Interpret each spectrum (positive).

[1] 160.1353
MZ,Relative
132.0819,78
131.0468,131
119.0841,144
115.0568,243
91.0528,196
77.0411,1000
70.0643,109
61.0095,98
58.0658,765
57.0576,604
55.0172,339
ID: Low-mass fragments fit 58.0658 C3H8N+. It comes off at 2.0 min.

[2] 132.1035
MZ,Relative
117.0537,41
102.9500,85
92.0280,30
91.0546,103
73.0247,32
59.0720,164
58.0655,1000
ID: Low-mass fragments fit 58.0655 C3H8N+. It comes off at 2.0 min.

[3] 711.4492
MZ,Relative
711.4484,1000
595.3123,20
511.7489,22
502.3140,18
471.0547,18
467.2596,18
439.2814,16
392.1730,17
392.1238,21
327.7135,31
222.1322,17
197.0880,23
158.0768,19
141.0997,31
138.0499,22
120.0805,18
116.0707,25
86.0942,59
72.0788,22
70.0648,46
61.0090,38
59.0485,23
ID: Low-mass fragments fit 116.0707 C5H10NO2+, 70.0648 C4H8N+, 59.0485 C3H7O+. Commonly read as 70.0648 (proline immonium), though other structures fit. It comes off at 2.1 min.

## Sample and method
Study organism: Marine sponges, algae and tunicates
Study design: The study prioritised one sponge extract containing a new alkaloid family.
Method: UPLC-QTOF MS/MS, Agilent 6545
Material: marine sponge n-BuOH extract
Extract: n-BuOH partition of EtOH extract
Data set: Marine Specimens Lab
MassIVE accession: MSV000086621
